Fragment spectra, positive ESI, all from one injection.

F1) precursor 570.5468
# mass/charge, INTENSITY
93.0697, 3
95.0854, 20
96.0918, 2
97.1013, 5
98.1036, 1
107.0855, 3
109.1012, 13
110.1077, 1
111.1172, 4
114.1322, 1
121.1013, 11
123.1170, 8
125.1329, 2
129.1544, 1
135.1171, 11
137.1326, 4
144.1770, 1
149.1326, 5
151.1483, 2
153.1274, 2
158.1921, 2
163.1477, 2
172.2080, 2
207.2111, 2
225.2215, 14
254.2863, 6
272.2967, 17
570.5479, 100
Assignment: Fragments with one fitting formula: 149.1326 C11H17+, 135.1171 C10H15+, 123.1170 C9H15+, 121.1013 C9H13+, 111.1172 C8H15+, 109.1012 C8H13+, 97.1013 C7H13+, 95.0854 C7H11+. Retention 15.5 min.

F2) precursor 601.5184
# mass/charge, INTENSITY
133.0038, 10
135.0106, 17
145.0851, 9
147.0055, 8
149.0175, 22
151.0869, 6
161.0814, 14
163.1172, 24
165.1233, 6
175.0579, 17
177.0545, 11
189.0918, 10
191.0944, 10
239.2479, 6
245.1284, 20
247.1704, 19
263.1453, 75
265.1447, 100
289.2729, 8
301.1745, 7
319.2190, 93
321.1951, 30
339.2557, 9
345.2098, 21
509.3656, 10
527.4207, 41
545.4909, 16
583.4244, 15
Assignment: Ion formula probably C39H69O4+. This scan alone may not settle the call. Some main peaks are unassigned, so the spectrum may be mixed. Retention 15.6 min.

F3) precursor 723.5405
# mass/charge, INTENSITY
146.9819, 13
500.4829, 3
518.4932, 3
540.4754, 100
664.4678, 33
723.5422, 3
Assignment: Precursor loses C3H9N to 664.4678. Tentatively the lipid SM 34:2;O2 (C39H77N2O6P, [M+Na]+). Retention 16.5 min.

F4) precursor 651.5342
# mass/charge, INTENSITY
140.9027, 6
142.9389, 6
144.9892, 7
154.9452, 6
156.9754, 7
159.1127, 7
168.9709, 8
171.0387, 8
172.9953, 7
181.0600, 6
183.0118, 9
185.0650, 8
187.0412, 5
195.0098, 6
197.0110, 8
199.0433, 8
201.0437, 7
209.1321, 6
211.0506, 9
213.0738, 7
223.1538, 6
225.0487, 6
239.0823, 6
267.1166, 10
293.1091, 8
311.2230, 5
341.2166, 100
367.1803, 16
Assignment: The ion is C43H71O4+. This scan alone may not settle the call. Some main peaks are unassigned, so the spectrum may be mixed. Retention 16.5 min.

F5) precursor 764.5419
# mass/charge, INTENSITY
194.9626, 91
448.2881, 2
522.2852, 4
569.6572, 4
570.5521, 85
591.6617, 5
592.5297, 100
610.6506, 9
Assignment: Ion formula probably C40H79NO10P+. This scan alone may not settle the call. Retention 15.9 min.

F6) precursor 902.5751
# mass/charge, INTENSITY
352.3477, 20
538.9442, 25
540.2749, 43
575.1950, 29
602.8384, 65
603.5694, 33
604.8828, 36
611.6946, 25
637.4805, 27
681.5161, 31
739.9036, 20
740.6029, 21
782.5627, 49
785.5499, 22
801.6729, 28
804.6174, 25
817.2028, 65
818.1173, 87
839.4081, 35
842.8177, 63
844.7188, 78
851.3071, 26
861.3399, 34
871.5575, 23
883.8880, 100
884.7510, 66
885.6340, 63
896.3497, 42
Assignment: The ion is C47H85NO13P+. Another ion of the same compound would help confirm this. Some main peaks are unassigned, so the spectrum may be mixed. Retention 15.4 min.

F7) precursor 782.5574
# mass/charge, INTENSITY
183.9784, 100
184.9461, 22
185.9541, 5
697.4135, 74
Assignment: Ion formula probably C44H79NO8P+. What was isolated is the M+2 isotope of that ion. Retention 16.2 min.

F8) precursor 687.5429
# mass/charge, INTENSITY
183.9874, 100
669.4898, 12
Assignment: The ion is C38H76N2O6P+. This scan alone may not settle the call. Retention 15.3 min.

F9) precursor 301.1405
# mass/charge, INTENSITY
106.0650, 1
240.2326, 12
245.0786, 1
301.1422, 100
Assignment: Precursor loses C4H8 to 245.0786. Ion formula probably C16H22NaO4+. Retention 16.0 min.

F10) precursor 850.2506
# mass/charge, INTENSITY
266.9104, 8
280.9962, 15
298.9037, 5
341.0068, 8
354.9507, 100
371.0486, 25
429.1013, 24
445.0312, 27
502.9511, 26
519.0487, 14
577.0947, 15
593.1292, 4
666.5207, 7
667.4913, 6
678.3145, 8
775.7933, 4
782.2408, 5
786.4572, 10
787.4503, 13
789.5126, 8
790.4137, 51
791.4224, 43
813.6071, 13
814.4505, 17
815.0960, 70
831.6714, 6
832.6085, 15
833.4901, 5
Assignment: Likely siloxane background ion. This scan alone may not settle the call. Retention 15.8 min.

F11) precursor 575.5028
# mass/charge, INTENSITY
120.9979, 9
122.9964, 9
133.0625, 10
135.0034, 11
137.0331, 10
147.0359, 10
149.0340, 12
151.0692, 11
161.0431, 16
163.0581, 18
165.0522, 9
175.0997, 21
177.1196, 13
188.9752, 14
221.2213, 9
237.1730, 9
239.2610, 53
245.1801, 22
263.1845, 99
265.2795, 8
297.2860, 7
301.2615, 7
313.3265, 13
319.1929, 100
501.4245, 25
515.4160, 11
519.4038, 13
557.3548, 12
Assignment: Ion formula probably C37H67O4+. This scan alone may not settle the call. Some main peaks are unassigned, so the spectrum may be mixed. Retention 15.2 min.

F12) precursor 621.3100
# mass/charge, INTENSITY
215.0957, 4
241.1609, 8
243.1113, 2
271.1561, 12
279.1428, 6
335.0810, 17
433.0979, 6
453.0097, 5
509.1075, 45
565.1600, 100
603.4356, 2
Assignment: The ion is C33H51O7P2+. This scan alone may not settle the call. Some main peaks are unassigned, so the spectrum may be mixed. Retention 15.3 min.

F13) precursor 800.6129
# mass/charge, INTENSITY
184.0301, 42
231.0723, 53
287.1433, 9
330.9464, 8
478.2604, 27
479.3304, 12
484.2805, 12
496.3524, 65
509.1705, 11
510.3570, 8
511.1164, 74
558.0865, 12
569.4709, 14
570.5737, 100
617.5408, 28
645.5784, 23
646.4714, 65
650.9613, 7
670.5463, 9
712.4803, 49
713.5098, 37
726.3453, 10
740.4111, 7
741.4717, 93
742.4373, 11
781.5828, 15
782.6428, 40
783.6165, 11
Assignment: Ion formula probably C45H87NO8P+. This scan alone may not settle the call. Retention 15.9 min.

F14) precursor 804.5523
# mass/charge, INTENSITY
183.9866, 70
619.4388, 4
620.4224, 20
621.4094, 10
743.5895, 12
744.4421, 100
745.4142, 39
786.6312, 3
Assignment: Ion formula probably C46H79NO8P+. This scan alone may not settle the call. Some main peaks are unassigned, so the spectrum may be mixed. Retention 16.2 min.

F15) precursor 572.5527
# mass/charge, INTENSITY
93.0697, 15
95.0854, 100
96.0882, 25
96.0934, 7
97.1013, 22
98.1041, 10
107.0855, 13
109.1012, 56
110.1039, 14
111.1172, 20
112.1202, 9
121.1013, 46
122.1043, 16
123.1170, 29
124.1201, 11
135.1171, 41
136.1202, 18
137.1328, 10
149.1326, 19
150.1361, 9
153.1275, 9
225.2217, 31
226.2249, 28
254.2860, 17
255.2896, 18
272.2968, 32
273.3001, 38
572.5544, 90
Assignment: Fragments with one fitting formula: 149.1326 C11H17+, 135.1171 C10H15+, 123.1170 C9H15+, 121.1013 C9H13+, 111.1172 C8H15+, 109.1012 C8H13+, 97.1013 C7H13+, 95.0854 C7H11+. Retention 15.9 min.

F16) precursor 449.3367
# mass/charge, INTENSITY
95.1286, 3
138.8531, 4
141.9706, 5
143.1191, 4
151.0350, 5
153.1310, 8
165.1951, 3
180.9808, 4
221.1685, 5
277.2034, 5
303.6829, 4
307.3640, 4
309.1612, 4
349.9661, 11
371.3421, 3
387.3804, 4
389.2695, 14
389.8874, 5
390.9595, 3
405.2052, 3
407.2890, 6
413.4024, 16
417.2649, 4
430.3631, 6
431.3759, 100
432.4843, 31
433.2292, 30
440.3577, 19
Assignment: Ion formula probably C26H45N2O4+. This scan alone may not settle the call. Some main peaks are unassigned, so the spectrum may be mixed. Retention 16.2 min.

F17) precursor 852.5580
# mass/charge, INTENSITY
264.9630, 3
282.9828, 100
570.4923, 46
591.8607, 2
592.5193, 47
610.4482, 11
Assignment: Ion formula probably C43H83NO13P+. Another ion of the same compound would help confirm this. Retention 15.5 min.

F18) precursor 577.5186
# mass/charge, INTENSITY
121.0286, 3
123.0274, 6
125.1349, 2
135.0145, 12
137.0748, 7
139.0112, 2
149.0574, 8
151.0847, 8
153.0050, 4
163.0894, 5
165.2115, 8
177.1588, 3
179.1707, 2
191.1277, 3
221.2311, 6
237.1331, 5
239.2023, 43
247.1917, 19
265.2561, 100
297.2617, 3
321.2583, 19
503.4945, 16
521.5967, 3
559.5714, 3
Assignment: Ion formula probably C37H69O4+. This scan alone may not settle the call. Some main peaks are unassigned, so the spectrum may be mixed. Retention 16.6 min.

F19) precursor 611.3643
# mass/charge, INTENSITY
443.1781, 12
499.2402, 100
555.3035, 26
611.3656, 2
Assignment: Precursor loses C4H8 to 555.3035. Ion formula probably C40H52O3P+. Likely class: Benzene and substituted derivatives. Retention 16.4 min.
Ranked candidates for C40H51O3P [M+H]+: CC(C)(C)c1ccc(OP(Oc2ccc(-c3ccccc3)cc2)Oc2ccc(C(C)(C)C)cc2C(C)(C)C)c(C(C)(C)C)c1 (in silico), p=0.10 | other, p=0.90

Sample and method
Instrument: LTQ Velos ETD
Sample: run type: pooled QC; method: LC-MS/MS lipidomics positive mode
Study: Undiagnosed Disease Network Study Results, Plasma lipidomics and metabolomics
